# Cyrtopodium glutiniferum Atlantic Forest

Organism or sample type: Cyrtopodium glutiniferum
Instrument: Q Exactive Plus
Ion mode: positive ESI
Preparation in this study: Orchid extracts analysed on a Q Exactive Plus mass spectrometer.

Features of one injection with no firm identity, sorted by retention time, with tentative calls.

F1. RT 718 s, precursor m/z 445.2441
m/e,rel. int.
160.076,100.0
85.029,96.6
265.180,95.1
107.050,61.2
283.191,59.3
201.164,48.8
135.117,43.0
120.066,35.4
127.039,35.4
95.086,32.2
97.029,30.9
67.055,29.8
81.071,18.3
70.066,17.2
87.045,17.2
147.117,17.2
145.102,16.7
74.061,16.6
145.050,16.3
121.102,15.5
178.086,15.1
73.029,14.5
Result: Precursor loses C6H10O5 to 283.191, C6H12O6 to 265.180. Fragments with one fitting formula: 160.076 C10H10NO+, 147.117 C11H15+, 145.102 C11H13+, 135.117 C10H15+, 121.102 C9H13+, 120.066 C4H10NO3+, 107.050 C7H7O+, 97.029 C5H5O2+, 95.086 C7H11+, 87.045 C4H7O2+, 85.029 C4H5O2+, 81.071 C6H9+, 74.061 C3H8NO+, 73.029 C3H5O2+, 70.066 C4H8N+, 67.055 C5H7+. Possible markers: 70.066 (proline immonium).

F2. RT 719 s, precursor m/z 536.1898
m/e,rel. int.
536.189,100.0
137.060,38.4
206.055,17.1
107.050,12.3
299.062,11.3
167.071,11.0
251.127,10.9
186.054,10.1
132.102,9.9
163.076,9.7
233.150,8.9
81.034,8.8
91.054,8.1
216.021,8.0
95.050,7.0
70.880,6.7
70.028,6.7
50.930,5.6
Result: Fragments with one fitting formula: 132.102 C6H14NO2+, 107.050 C7H7O+, 95.050 C6H7O+, 81.034 C5H5O+.

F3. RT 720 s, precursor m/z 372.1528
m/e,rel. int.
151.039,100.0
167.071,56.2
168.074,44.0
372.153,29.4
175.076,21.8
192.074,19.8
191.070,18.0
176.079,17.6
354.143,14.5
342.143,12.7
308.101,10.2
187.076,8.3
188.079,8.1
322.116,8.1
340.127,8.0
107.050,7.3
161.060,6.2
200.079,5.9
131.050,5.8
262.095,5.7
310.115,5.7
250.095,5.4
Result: Reads as calcium adduct ion (CaC10H28N4O8+). Confidence 0.56.

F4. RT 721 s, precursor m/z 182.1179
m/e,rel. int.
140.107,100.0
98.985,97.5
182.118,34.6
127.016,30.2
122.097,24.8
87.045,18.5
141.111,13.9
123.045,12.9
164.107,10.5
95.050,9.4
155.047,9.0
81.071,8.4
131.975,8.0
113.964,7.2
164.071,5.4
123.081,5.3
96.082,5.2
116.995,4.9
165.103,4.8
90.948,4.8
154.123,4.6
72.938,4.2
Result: Ion formula probably C10H16NO2+. Confidence 0.79.
Peak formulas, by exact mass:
  81.071 C6H9+ (loss of C4H7NO2)
  87.045 C4H7O2+ (loss of C6H9N)
  95.050 C6H7O+ (loss of C4H9NO)
  96.082 C6H10N+ (loss of C4H6O2)
  122.097 C8H12N+ (loss of C2H4O2)
  123.045 C7H7O2+ (loss of C3H9N)
  123.081 C8H11O+ (loss of C2H5NO)
  140.107 C8H14NO+ (loss of C2H2O)
  154.123 C9H16NO+ (loss of CO)
  164.107 C10H14NO+ (loss of H2O)
  182.118 precursor

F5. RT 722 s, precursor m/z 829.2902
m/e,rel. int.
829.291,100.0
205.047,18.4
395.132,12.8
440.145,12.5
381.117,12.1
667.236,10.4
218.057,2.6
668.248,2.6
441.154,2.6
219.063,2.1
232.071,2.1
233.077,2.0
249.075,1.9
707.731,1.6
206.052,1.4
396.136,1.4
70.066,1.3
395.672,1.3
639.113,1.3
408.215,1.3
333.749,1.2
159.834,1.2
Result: Likely formula C39H50O18 ([M+Na]+, ion C39H50NaO18+).

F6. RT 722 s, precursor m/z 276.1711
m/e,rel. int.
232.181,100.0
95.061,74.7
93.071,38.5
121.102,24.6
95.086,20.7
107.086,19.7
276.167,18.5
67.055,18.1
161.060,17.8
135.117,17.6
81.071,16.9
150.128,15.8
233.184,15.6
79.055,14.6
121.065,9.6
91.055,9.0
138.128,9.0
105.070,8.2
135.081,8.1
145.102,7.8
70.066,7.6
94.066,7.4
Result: The ion is C15H22N3O2+. This scan alone may not settle the call. Confidence 0.93.
Chance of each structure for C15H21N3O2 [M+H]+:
  0.10 CCCCCc1cccn1C(Cc1cnc[nH]1)C(=O)O (in silico)
  0.90 none of these
Peak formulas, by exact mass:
  67.055 C5H7+
  70.066 C4H8N+
  79.055 C6H7+ (loss of C9H15N3O2)
  81.071 C6H9+ (loss of C9H13N3O2)
  91.055 C7H7+ (loss of C8H15N3O2)
  93.071 C7H9+ (loss of C8H13N3O2)
  94.066 C6H8N+ (loss of C9H14N2O2)
  95.061 C5H7N2+ (loss of C10H15NO2)
  95.086 C7H11+ (loss of C8H11N3O2)
  105.070 C8H9+ (loss of C7H13N3O2)
  107.086 C8H11+ (loss of C7H11N3O2)
  121.065 C8H9O+ (loss of C7H13N3O)
  121.102 C9H13+ (loss of C6H9N3O2)
  135.081 C9H11O+ (loss of C6H11N3O)
  135.117 C10H15+ (loss of C5H7N3O2)
  138.128 C9H16N+ (loss of C6H6N2O2)
  145.102 C11H13+ (loss of C4H9N3O2)
  150.128 C10H16N+ (loss of C5H6N2O2)
  161.060 C10H9O2+ (loss of C5H13N3)
  232.181 C14H22N3+ (loss of CO2)

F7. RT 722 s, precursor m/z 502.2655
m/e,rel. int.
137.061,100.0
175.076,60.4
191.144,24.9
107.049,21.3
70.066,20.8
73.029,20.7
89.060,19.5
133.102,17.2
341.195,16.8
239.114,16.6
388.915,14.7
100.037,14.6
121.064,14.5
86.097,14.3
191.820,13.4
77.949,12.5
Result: Ion formula probably C24H40NO10+. This scan alone may not settle the call. Confidence 0.81.
Peak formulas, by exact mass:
  73.029 C3H5O2+
  89.060 C4H9O2+
  107.049 C7H7O+
  133.102 C10H13+
  137.061 C8H9O2+
  175.076 C11H11O2+
  191.144 C13H19O+
  239.114 C9H19O7+

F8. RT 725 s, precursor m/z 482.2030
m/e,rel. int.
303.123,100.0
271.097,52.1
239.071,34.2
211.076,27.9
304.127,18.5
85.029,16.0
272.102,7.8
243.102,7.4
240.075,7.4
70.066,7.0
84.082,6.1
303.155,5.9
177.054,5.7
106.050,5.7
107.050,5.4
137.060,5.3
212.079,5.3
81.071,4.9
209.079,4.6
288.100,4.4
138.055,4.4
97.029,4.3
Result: Likely formula C23H28O10 ([M+NH4]+, ion C23H32NO10+). Confidence 0.92.
Peak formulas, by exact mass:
  81.071 C6H9+
  85.029 C4H5O2+
  97.029 C5H5O2+
  107.050 C7H7O+
  137.060 C8H9O2+
  211.076 C14H11O2+
  239.071 C15H11O3+
  243.102 C15H15O3+
  271.097 C16H15O4+

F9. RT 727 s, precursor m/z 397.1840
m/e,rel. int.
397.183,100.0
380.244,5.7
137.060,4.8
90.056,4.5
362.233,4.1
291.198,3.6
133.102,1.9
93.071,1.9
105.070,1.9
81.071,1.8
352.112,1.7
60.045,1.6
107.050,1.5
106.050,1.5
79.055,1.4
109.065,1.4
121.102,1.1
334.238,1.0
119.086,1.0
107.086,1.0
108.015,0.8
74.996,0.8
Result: The ion is C18H30NaO8+. This scan alone may not settle the call.

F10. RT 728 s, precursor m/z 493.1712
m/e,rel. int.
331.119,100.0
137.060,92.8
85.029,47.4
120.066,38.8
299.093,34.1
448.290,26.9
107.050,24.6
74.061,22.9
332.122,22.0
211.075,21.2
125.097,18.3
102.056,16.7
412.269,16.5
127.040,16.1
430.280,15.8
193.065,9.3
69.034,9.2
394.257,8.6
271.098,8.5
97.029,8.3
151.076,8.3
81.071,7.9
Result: Ion formula probably C24H29O11+. Confidence 0.79.
Peak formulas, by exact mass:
  69.034 C4H5O+
  81.071 C6H9+
  85.029 C4H5O2+
  97.029 C5H5O2+
  107.050 C7H7O+
  125.097 C8H13O+
  127.040 C6H7O3+
  137.060 C8H9O2+
  151.076 C9H11O2+
  193.065 C14H9O+
  271.098 C16H15O4+
  299.093 C17H15O5+ (loss of C7H14O6)
  331.119 C18H19O6+ (loss of C6H10O5)

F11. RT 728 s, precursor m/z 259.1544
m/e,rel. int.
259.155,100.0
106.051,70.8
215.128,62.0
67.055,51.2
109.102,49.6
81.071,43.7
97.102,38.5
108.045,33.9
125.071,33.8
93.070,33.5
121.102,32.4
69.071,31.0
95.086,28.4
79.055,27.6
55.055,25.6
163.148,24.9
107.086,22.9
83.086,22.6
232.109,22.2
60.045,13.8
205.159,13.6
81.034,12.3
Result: The ion is C13H23O5+. Confidence 0.98.
Peak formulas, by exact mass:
  55.055 C4H7+
  67.055 C5H7+ (loss of C8H16O5)
  69.071 C5H9+ (loss of C8H14O5)
  79.055 C6H7+ (loss of C7H16O5)
  81.034 C5H5O+ (loss of C8H18O4)
  81.071 C6H9+ (loss of C7H14O5)
  83.086 C6H11+ (loss of C7H12O5)
  93.070 C7H9+ (loss of C6H14O5)
  95.086 C7H11+ (loss of C6H12O5)
  97.102 C7H13+ (loss of C6H10O5)
  107.086 C8H11+ (loss of C5H12O5)
  109.102 C8H13+ (loss of C5H10O5)
  121.102 C9H13+ (loss of C4H10O5)
  163.148 C12H19+ (loss of CH4O5)
  215.128 C11H19O4+ (loss of C2H4O)
  259.155 precursor

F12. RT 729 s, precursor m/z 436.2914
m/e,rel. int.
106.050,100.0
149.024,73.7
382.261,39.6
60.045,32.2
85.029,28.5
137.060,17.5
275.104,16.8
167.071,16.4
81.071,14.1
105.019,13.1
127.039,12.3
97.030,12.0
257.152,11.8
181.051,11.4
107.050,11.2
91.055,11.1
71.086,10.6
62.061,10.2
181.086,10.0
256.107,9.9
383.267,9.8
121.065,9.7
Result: Ion formula probably C21H42NO8+. This ion alone may not settle the call. Confidence 0.89.
Peak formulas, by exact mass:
  60.045 C2H6NO+
  62.061 C2H8NO+
  71.086 C5H11+
  81.071 C6H9+
  85.029 C4H5O2+
  91.055 C7H7+
  97.030 C5H5O2+
  105.019 C3H5O4+
  106.050 C3H8NO3+
  107.050 C7H7O+
  121.065 C8H9O+
  127.039 C6H7O3+
  137.060 C8H9O2+
  149.024 C8H5O3+
  167.071 C9H11O3+
  181.051 C9H9O4+
  382.261 C21H36NO5+ (loss of 3 H2O)

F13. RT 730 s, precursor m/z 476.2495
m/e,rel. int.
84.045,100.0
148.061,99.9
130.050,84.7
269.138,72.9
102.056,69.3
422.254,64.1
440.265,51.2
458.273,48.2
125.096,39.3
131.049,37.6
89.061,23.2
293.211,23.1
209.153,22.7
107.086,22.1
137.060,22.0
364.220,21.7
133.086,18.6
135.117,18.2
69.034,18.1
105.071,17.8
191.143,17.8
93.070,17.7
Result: Ion formula probably C22H38NO10+. Confidence 0.80.
Peak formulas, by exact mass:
  69.034 C4H5O+
  84.045 C4H6NO+
  89.061 C4H9O2+
  93.070 C7H9+
  102.056 C4H8NO2+
  105.071 C8H9+
  107.086 C8H11+
  125.096 C8H13O+
  130.050 C5H8NO3+
  131.049 C9H7O+
  133.086 C6H13O3+
  135.117 C10H15+
  137.060 C8H9O2+
  148.061 C5H10NO4+
  191.143 C13H19O+

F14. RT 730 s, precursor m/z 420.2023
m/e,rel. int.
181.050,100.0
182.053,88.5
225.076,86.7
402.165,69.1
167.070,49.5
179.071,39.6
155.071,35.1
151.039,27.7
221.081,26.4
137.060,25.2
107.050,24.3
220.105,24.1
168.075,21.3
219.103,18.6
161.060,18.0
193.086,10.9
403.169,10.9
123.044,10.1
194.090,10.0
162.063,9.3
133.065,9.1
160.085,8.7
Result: Likely formula C22H26O7 ([M+NH4]+, ion C22H30NO7+). Confidence 0.87.
Peak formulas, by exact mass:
  107.050 C7H7O+
  123.044 C7H7O2+
  133.065 C9H9O+
  137.060 C8H9O2+
  151.039 C8H7O3+
  155.071 C8H11O3+
  161.060 C10H9O2+
  167.070 C9H11O3+
  179.071 C10H11O3+
  181.050 C9H9O4+
  193.086 C11H13O3+
  219.103 C13H15O3+
  221.081 C12H13O4+ (loss of C10H17NO3)
  225.076 C11H13O5+ (loss of C11H17NO2)

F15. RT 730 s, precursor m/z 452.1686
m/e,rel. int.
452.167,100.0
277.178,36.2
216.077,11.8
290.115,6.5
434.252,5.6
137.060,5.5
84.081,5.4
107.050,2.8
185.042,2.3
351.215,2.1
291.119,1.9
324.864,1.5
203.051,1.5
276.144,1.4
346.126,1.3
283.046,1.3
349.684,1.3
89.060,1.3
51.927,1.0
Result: Precursor loses C6H10O5 to 290.115. Fragments with one fitting formula: 107.050 C7H7O+, 84.081 C5H10N+.
